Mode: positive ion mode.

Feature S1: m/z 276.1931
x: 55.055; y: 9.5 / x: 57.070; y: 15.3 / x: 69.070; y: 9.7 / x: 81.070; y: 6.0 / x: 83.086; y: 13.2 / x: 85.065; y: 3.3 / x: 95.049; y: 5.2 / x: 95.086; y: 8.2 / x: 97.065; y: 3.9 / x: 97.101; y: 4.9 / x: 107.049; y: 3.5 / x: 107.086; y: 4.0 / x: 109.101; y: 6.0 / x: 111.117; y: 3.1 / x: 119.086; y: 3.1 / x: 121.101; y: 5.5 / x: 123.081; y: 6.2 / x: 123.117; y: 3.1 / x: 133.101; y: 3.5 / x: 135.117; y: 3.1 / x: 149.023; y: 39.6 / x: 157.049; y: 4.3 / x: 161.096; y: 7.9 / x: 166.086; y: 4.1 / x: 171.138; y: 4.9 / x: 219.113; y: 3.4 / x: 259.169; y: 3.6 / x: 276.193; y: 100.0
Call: Ion formula probably C15H27NNaO2+. This ion alone may not settle the call. Confidence 0.88. It comes off at 4.6 min.
Peak formulas, by exact mass: 55.055 C4H7+; 57.070 C4H9+; 69.070 C5H9+; 81.070 C6H9+; 83.086 C6H11+; 85.065 C5H9O+; 95.049 C6H7O+; 95.086 C7H11+; 97.065 C6H9O+; 97.101 C7H13+; 107.049 C7H7O+; 107.086 C8H11+; 109.101 C8H13+; 111.117 C8H15+; 119.086 C9H11+; 133.101 C10H13+; 135.117 C10H15+; 171.138 C10H19O2+; 276.193 precursor

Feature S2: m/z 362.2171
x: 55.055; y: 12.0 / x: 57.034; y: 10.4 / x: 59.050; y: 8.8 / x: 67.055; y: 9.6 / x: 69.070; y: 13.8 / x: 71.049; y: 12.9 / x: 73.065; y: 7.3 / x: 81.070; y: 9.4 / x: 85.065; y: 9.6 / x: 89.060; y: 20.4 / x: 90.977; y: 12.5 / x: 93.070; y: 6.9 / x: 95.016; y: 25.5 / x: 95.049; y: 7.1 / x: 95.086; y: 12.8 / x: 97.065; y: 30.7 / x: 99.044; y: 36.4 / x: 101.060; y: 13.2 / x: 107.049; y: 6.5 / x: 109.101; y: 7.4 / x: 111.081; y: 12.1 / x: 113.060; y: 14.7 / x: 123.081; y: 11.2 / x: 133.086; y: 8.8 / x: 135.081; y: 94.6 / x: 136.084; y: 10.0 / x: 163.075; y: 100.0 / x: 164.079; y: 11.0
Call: Ion formula probably C17H32NO7+. Confidence 0.84. It comes off at 4.5 min.
Peak formulas, by exact mass: 55.055 C4H7+; 57.034 C3H5O+; 59.050 C3H7O+; 67.055 C5H7+; 69.070 C5H9+; 71.049 C4H7O+; 73.065 C4H9O+; 81.070 C6H9+; 85.065 C5H9O+; 89.060 C4H9O2+; 93.070 C7H9+; 95.049 C6H7O+; 95.086 C7H11+; 97.065 C6H9O+; 99.044 C5H7O2+; 101.060 C5H9O2+; 107.049 C7H7O+; 109.101 C8H13+; 111.081 C7H11O+; 113.060 C6H9O2+; 133.086 C6H13O3+; 135.081 C9H11O+; 163.075 C10H11O2+
Ranked candidates for C17H28O7 [M+NH4]+: Monic acid A, CC(=CC(=O)O)CC1OCC(CC2OC2C(C)C(C)O)C(O)C1O, p=0.20; other, p=0.80

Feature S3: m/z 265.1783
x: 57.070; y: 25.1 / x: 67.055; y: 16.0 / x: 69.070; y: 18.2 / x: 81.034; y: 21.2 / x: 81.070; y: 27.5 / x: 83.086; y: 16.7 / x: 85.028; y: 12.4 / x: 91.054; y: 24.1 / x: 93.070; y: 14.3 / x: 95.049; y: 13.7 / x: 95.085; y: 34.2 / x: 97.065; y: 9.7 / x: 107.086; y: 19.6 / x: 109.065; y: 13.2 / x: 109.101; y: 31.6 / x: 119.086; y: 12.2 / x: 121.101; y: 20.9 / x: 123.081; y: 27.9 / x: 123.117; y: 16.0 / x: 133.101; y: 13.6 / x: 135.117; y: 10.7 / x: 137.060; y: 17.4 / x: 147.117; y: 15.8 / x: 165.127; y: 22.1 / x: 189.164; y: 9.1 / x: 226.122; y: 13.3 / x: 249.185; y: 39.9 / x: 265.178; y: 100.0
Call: By mass alone: 165.127 C11H17O+, 147.117 C11H15+, 137.060 C8H9O2+, 135.117 C10H15+, 133.101 C10H13+, 119.086 C9H11+, 109.101 C8H13+, 109.065 C7H9O+, 107.086 C8H11+, 97.065 C6H9O+, 95.085 C7H11+, 95.049 C6H7O+, 93.070 C7H9+, 91.054 C7H7+, 85.028 C4H5O2+, 83.086 C6H11+, 81.070 C6H9+, 81.034 C5H5O+, 69.070 C5H9+, 67.055 C5H7+, 57.070 C4H9+. It comes off at 4.4 min.

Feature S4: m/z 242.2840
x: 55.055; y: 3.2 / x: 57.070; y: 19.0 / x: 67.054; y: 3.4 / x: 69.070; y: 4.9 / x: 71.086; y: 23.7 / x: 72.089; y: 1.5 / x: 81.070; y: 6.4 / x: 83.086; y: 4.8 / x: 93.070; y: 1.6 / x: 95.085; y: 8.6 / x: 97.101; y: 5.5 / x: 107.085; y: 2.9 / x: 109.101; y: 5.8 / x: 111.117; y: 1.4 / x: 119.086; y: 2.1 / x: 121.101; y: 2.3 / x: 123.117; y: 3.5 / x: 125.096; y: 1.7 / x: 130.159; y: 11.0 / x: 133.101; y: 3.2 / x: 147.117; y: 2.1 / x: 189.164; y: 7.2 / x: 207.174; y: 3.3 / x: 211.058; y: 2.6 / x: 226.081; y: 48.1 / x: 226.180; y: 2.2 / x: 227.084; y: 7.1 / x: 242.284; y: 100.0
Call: Ion formula probably C16H36N+. It comes off at 4.4 min.

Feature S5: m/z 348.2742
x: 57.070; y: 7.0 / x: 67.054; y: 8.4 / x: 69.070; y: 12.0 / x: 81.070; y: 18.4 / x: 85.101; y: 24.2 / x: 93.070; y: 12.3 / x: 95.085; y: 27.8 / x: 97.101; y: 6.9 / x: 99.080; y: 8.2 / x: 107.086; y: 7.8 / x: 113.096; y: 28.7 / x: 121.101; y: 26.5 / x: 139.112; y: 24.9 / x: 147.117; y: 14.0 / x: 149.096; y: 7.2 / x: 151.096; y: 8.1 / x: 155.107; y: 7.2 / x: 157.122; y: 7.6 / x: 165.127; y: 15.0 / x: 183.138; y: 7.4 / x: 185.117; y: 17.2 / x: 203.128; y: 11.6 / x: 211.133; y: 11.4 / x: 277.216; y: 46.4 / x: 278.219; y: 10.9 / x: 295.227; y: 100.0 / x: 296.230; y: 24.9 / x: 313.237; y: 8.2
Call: Tentatively the lipid FA 18:1;O3 (C18H34O5, [M+NH4]+). Confidence 0.57. It comes off at 4.4 min.
Peak formulas, by exact mass: 57.070 C4H9+; 67.054 C5H7+; 69.070 C5H9+; 81.070 C6H9+; 85.101 C6H13+; 93.070 C7H9+; 95.085 C7H11+; 97.101 C7H13+; 99.080 C6H11O+; 107.086 C8H11+; 113.096 C7H13O+; 139.112 C9H15O+; 147.117 C11H15+; 149.096 C10H13O+; 151.096 C6H15O4+; 155.107 C9H15O2+; 157.122 C9H17O2+; 165.127 C11H17O+; 183.138 C11H19O2+; 185.117 C10H17O3+; 203.128 C10H19O4+; 277.216 C18H29O2+; 295.227 C18H31O3+; 313.237 C18H33O4+

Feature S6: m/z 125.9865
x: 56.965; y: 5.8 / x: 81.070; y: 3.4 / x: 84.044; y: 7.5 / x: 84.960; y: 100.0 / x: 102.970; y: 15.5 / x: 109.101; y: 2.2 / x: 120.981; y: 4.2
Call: Probably not a sample metabolite as such: calcium adduct ion, CaC3H4NO2+. Confidence 0.65. It comes off at 4.5 min.

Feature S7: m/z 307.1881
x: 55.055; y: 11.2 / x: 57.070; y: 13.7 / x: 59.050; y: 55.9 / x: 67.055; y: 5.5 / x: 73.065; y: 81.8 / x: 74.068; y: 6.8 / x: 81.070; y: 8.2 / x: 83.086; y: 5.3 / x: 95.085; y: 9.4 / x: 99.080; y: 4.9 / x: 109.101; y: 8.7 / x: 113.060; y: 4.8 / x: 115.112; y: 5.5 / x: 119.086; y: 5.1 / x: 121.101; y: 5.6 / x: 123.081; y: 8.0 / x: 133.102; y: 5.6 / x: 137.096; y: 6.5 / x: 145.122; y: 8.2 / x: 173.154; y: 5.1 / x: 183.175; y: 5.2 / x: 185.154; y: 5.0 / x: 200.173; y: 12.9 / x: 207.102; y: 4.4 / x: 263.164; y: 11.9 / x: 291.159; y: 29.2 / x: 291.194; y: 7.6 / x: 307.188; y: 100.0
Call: Likely formula C16H28O4 ([M+Na]+, ion C16H28NaO4+). This ion alone may not settle the call. Confidence 0.75. It comes off at 4.5 min.
Peak formulas, by exact mass: 55.055 C4H7+; 57.070 C4H9+; 59.050 C3H7O+; 67.055 C5H7+; 73.065 C4H9O+; 81.070 C6H9+; 83.086 C6H11+; 95.085 C7H11+; 99.080 C6H11O+; 109.101 C8H13+; 113.060 C6H9O2+; 115.112 C7H15O+; 119.086 C9H11+; 133.102 C10H13+; 137.096 C9H13O+; 145.122 C8H17O2+; 173.154 C10H21O2+; 183.175 C12H23O+; 185.154 C11H21O2+; 307.188 precursor

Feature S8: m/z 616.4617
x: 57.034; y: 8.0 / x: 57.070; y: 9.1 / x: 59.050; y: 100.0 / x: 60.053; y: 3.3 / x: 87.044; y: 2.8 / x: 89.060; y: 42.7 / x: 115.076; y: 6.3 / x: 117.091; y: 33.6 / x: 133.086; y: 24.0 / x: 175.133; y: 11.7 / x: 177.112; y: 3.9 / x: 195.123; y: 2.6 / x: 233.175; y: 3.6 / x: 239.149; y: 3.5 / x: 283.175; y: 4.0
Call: Likely PPG (10), CC(O)COC(C)COC(C)COC(C)COC(C)COC(C)COC(C)COC(C)COC(C)COC(C)CO (C30H62O11, [M+NH4]+). Class: Organooxygen compounds. Confidence 0.77. It comes off at 4.5 min.
Peak formulas, by exact mass: 57.034 C3H5O+; 57.070 C4H9+; 59.050 C3H7O+; 89.060 C4H9O2+ from *COC(C)CO; 115.076 C6H11O2+; 117.091 C6H13O2+; 133.086 C6H13O3+; 175.133 C9H19O3+; 283.175 C12H27O7+
Ranked candidates for C30H62O11 [M+NH4]+: PPG (10), CC(O)COC(C)COC(C)COC(C)COC(C)COC(C)COC(C)COC(C)COC(C)COC(C)CO, p=0.77; CC(O)COC(C)COC(C)COC(C)COC(C)COCC(C)OCC(C)OCC(C)OCC(C)OCC(C)O, p=0.06; other, p=0.17

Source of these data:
Acquired on: Q Exactive
Study design: Stool metabolomics of people with schizophrenia in an aging study, measured by untargeted LC-MS in positive mode across two plates.
Run type: blank
Dataset: Schizophrenia and aging study
Accession: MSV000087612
